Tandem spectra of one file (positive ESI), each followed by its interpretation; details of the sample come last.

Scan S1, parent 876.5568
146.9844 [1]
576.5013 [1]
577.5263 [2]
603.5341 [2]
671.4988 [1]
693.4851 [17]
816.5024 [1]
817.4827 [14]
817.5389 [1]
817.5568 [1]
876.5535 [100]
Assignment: Ion C50H80NNaO8P+, likely [M+Na]+ of C50H80NO8P; structure open. Likely class: Glycerophospholipids. RT = 343 s.
Peak formulas, by exact mass: 876.5535 C50H80NNaO8P+ precursor | 817.4827 C47H71NaO8P+ (C3H9N lost) | 816.5024 C47H72NNaO7P+ (C3H8O lost) | 577.5263 C40H67NO+•

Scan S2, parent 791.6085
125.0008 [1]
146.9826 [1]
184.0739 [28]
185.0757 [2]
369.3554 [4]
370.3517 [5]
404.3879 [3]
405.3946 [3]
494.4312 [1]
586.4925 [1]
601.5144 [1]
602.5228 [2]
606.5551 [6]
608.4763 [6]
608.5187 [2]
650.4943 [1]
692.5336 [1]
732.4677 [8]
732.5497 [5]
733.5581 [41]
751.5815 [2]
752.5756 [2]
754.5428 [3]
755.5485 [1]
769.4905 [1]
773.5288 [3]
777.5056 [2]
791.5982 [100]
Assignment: Tentative composition C46H84N2O6P+. RT = 361 s.
Peak formulas, by exact mass: 751.5815 C43H80N2O6P+ (C3H4 lost) | 733.5581 C44H78O6P+ (C2H6N2 lost) | 732.5497 C44H77O6P+• | 404.3879 C27H50NO+ | 369.3554 C27H45+ | 184.0739 C5H15NO4P+

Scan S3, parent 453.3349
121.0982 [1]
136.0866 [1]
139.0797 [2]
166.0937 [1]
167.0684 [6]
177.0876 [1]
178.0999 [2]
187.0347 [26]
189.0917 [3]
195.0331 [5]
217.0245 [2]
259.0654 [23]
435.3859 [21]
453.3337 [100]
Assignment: Tentative composition C28H46NaO3+. Another ion of the same compound would help confirm this. RT = 327 s

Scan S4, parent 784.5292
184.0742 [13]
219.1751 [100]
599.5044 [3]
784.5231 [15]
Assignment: [M+H]+ of C48H69N3O6; best candidate, uncertain: Irganox 3114, CC(C)(C)c1cc(Cn2c(=O)n(Cc3cc(C(C)(C)C)c(O)c(C(C)(C)C)c3)c(=O)n(Cc3cc(C(C)(C)C)c(O)c(C(C)(C)C)c3)c2=O)cc(C(C)(C)C)c1O. Likely class: Benzene and substituted derivatives. RT = 343 s.
Chance of each structure for C48H69N3O6 [M+H]+: Irganox 3114, CC(C)(C)c1cc(Cn2c(=O)n(Cc3cc(C(C)(C)C)c(O)c(C(C)(C)C)c3)c(=O)n(Cc3cc(C(C)(C)C)c(O)c(C(C)(C)C)c3)c2=O)cc(C(C)(C)C)c1O 0.60 | CC(C)(C)c1cc(Cn2c(=O)n(Cc3cc(C(C)(C)C)c(O)c(C(C)(C)C)c3)c(=O)n(Cc3ccc(C(C)(C)C)c(O)c3C(C)(C)C)c2=O)cc(C(C)(C)C)c1O 0.03 | other 0.37
Peak formulas, by exact mass: 784.5231 C48H70N3O6+ precursor | 219.1751 C15H23O+ | 184.0742 C9H12O4+•

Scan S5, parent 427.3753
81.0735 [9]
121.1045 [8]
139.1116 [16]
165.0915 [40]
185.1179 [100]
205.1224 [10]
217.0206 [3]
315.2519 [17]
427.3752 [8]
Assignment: Ion C26H51O4+, likely [M+H]+ of C26H50O4; structure open. Likely class: Fatty Acyls. This scan alone may not settle the call. RT = 339 s.
Chance of each structure for C26H50O4 [M+H]+: bis (2ethylhexyl) sebacate, CCCCC(CC)COC(=O)CCCCCCCCC(=O)OCC(CC)CCCC 0.06 | Dioctyl sebacate, CCCCCCCCOC(=O)CCCCCCCCC(=O)OCCCCCCCC 0.05 | other 0.89
Peak formulas, by exact mass: 427.3752 C26H51O4+ precursor | 315.2519 C18H35O4+ | 185.1179 C10H17O3+ | 165.0915 C10H13O2+ | 139.1116 C9H15O+

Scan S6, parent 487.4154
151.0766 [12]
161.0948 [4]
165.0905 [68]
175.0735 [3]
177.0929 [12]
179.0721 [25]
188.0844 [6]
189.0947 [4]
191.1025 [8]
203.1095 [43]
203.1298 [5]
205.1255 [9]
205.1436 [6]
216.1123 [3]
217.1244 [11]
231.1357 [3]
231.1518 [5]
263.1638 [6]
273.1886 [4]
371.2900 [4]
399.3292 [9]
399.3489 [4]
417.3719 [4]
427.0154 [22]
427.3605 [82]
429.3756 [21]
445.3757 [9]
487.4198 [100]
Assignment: Tentative composition C32H55O3+. RT = 349 s.
Chance of each structure for C32H54O3 [M+H]+: C=CCOCc1c(O)c(C)c(C)c2c1CCC(C)(CCCC(C)CCCC(C)CCCC(C)C)O2 0.21 | Cc1c(C)c2c(c(C)c1OCC1CO1)CCC(C)(CCCC(C)CCCC(C)CCCC(C)C)O2 0.19 | Cc1c(C)c2c(c(C)c1O)CC(CC1CO1)C(C)(CCCC(C)CCCC(C)CCCC(C)C)O2 0.08 | Cc1c(C)c2c(c(C)c1O)CC(OC1CC1)C(C)(CCCC(C)CCCC(C)CCCC(C)C)O2 0.06 | other 0.46
Peak formulas, by exact mass: 487.4198 C32H55O3+ precursor | 429.3756 C29H49O2+ (C3H6O lost) | 427.3605 C29H47O2+ (C3H8O lost) | 417.3719 C28H49O2+ (C4H6O lost) | 399.3292 C27H43O2+ (C5H12O lost) | 263.1638 C16H23O3+ | 217.1244 C14H17O2+ | 179.0721 C10H11O3+ | 177.0929 C11H13O2+ | 165.0905 C10H13O2+ | 151.0766 C9H11O2+

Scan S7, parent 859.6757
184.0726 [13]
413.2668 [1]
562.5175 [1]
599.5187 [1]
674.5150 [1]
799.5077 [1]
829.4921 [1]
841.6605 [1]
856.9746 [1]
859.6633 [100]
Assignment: Tentative composition C51H92N2O6P+. This scan alone may not settle the call. RT = 331 s

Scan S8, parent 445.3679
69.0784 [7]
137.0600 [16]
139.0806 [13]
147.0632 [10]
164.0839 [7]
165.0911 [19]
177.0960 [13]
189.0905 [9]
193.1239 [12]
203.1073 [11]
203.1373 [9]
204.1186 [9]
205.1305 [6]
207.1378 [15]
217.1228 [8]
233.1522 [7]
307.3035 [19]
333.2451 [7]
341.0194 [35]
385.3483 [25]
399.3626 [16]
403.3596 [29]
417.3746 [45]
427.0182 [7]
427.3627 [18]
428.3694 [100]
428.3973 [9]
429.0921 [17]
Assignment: Tentative composition C29H49O3+. RT = 359 s.
Chance of each structure for C29H48O3 [M+H]+: Cc1c(C)c2c(c(C)c1O)CC(=O)C(C)(CCCC(C)CCCC(C)CCCC(C)C)O2 0.08 | CC(=CCC1=C(C)C(=O)C2(C)OC2(C)C1=O)CCCC(C)CCCC(C)CCCC(C)C 0.08 | CC(=O)Oc1cc(C)c2c(c1)CCC(C)(CCCC(C)CCCC(C)CCCC(C)C)O2 0.04 | Cc1c(C)c2c(c(C=O)c1O)CCC(C)(CCCC(C)CCCC(C)CCCC(C)C)O2 0.03 | other 0.77
Peak formulas, by exact mass: 428.3694 C29H48O2+• | 417.3746 C28H49O2+ (CO lost) | 403.3596 C27H47O2+ (C2H2O lost) | 399.3626 C28H47O+ (CH2O2 lost) | 385.3483 C27H45O+ (C2H4O2 lost) | 333.2451 C21H33O3+ | 217.1228 C14H17O2+ | 207.1378 C13H19O2+ | 203.1073 C13H15O2+ | 193.1239 C12H17O2+ | 189.0905 C12H13O2+ | 165.0911 C10H13O2+ | 137.0600 C8H9O2+

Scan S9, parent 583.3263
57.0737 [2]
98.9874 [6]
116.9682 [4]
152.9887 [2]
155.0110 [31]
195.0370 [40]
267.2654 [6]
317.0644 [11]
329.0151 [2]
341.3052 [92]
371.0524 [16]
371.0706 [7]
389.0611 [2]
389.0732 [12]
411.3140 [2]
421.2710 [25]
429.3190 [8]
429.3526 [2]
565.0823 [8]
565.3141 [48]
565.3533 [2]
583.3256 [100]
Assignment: Likely the lipid LPI 18:0 (C27H53O12P, [M+H-H2O]+). RT = 354 s.
Peak formulas, by exact mass: 583.3256 C27H52O11P+ precursor | 565.3141 C27H50O10P+ (H2O lost) | 421.2710 C21H42O6P+ | 341.3052 C21H41O3+ | 155.0110 C3H8O5P+

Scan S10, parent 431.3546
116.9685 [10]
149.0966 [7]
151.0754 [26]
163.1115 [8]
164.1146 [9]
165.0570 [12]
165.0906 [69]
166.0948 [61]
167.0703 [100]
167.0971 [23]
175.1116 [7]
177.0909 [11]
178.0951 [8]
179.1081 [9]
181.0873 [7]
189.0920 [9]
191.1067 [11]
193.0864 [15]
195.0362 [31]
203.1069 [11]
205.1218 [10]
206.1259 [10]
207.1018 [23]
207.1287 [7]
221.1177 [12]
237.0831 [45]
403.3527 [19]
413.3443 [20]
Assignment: Tentative composition C28H47O3+. This scan alone may not settle the call. RT = 327 s.
Chance of each structure for C28H46O3 [M+H]+: CC(=CCC1=C(O)C(C)=C(C)C(=O)C1=O)CCCC(C)CCCC(C)CCCC(C)C 0.14 | CC1=C(C)C2=C(CCC(C)(CCCC(C)CCCC(C)CCCC(C)C)O2)C(=O)C1=O 0.10 | other 0.76
Peak formulas, by exact mass: 413.3443 C28H45O2+ (H2O lost) | 221.1177 C13H17O3+ | 207.1018 C12H15O3+ | 205.1218 C13H17O2+ | 203.1069 C13H15O2+ | 193.0864 C11H13O3+ | 191.1067 C12H15O2+ | 189.0920 C12H13O2+ | 181.0873 C10H13O3+ | 179.1081 C11H15O2+ | 177.0909 C11H13O2+ | 175.1116 C12H15O+ | 167.0703 C9H11O3+ | 165.0906 C10H13O2+ | 163.1115 C11H15O+ | 151.0754 C9H11O2+ | 149.0966 C10H13O+

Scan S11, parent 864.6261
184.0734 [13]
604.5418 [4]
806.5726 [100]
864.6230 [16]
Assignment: Tentative composition C46H88NO13+. The selected precursor is its M+2 isotope peak. RT = 356 s

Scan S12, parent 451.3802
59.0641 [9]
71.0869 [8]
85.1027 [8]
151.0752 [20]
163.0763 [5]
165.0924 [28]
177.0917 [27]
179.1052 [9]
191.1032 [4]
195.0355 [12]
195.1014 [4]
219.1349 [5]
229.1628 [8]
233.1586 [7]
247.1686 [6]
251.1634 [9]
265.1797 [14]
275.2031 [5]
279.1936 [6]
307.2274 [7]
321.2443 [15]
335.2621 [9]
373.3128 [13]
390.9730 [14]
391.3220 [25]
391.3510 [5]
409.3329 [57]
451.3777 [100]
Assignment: Precursor loses C3H6 to 409.3329. Tentative formulas, best first: C28H51O4+, score 0.66. Top candidate: [M+H]+ of C28H50O4. Assuming C28H51O4+: peaks explained: 409.3329 C25H45O4+, 391.3220 C25H43O3+, 373.3128 C25H41O2+, 321.2443 C20H33O3+, 307.2274 C19H31O3+, 265.1797 C16H25O3+, 251.1634 C15H23O3+, 247.1686 C16H23O2+, 195.1014 C11H15O3+, 177.0917 C11H13O2+, 165.0924 C10H13O2+, 163.0763 C10H11O2+, 151.0752 C9H11O2+, 71.0869 C5H11+. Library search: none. RT = 334 s

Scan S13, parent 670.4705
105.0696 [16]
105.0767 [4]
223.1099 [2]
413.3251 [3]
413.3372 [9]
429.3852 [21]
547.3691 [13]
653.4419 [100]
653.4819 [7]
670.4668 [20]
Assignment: Tentative composition C40H64NO7+. RT = 345 s.
Peak formulas, by exact mass: 670.4668 C40H64NO7+ precursor | 653.4419 C40H61O7+ (NH3 lost) | 105.0696 C8H9+

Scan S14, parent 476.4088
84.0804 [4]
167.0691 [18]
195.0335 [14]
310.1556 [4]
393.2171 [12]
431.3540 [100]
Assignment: Precursor loses C2H7N to 431.3540. Tentative formulas, best first: C30H54NO3+, score 0.25. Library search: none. RT = 328 s

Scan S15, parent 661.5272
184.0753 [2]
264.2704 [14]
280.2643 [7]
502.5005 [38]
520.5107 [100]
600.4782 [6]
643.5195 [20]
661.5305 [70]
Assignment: Likely the lipid PE-Cer 34:1;O2 (C36H73N2O6P, [M+H]+). RT = 357 s.
Peak formulas, by exact mass: 661.5305 C36H74N2O6P+ precursor | 643.5195 C36H72N2O5P+ (H2O lost) | 600.4782 C34H67NO5P+ (C2H7NO lost) | 520.5107 C34H66NO2+ | 502.5005 C34H64NO+ | 280.2643 C18H34NO+ | 264.2704 C18H34N+

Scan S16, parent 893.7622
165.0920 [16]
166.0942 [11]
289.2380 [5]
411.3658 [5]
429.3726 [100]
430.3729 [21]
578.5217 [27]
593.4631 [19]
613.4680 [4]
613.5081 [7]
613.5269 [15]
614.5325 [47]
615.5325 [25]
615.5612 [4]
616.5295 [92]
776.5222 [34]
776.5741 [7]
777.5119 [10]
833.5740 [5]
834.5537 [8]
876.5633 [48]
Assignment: Tentative composition C58H101O6+. This scan alone may not settle the call. RT = 331 s

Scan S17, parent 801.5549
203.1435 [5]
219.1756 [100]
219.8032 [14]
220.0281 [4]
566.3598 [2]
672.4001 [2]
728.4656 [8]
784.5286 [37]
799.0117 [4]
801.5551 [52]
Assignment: [M+NH4]+ of C48H69N3O6; best candidate, uncertain: Irganox 3114, CC(C)(C)c1cc(Cn2c(=O)n(Cc3cc(C(C)(C)C)c(O)c(C(C)(C)C)c3)c(=O)n(Cc3cc(C(C)(C)C)c(O)c(C(C)(C)C)c3)c2=O)cc(C(C)(C)C)c1O. Likely class: Benzene and substituted derivatives. RT = 340 s.
Chance of each structure for C48H69N3O6 [M+NH4]+: Irganox 3114, CC(C)(C)c1cc(Cn2c(=O)n(Cc3cc(C(C)(C)C)c(O)c(C(C)(C)C)c3)c(=O)n(Cc3cc(C(C)(C)C)c(O)c(C(C)(C)C)c3)c2=O)cc(C(C)(C)C)c1O 0.65 | other 0.35
Peak formulas, by exact mass: 801.5551 C48H73N4O6+ precursor | 784.5286 C48H70N3O6+ (NH3 lost) | 728.4656 C44H62N3O6+ (C4H11N lost) | 219.1756 C15H23O+ | 203.1435 C14H19O+

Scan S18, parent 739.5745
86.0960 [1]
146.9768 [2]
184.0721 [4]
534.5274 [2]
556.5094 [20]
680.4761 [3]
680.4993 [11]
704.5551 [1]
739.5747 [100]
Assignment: Likely the lipid SM 35:1;O2 (C40H81N2O6P, [M+Na]+). RT = 345 s.
Peak formulas, by exact mass: 739.5747 C40H81N2NaO6P+ precursor | 680.4993 C37H72NNaO6P+ (C3H9N lost) | 86.0960 C5H12N+

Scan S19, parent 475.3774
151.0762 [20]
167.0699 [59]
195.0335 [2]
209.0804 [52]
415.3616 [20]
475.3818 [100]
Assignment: Tentative composition C30H51O4+. RT = 352 s.
Chance of each structure for C30H50O4 [M+H]+: Cc1c(C)c2c(c(CC(=O)O)c1O)CCC(C)(CCCC(C)CCCC(C)CCCC(C)C)O2 0.23 | CCCCCCCCCCCCCCCCC1(C)CCc2c(CC(=O)O)c(O)c(C)c(C)c2O1 0.09 | Cc1cc2c(c(C)c1OCC(=O)O)CCC(C)(CCCC(C)CCCC(C)CCCC(C)C)O2 0.08 | Cc1cc(OCC(=O)O)c(C)c2c1OC(C)(CCCC(C)CCCC(C)CCCC(C)C)CC2 0.07 | other 0.53
Peak formulas, by exact mass: 475.3818 C30H51O4+ precursor | 209.0804 C11H13O4+ | 167.0699 C9H11O3+ | 151.0762 C9H11O2+

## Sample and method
Study organism: Homo sapiens/Rattus norvegicus
Study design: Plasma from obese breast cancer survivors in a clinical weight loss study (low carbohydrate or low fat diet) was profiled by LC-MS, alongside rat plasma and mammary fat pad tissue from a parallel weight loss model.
This injection: method: QTOF positive mode
Title: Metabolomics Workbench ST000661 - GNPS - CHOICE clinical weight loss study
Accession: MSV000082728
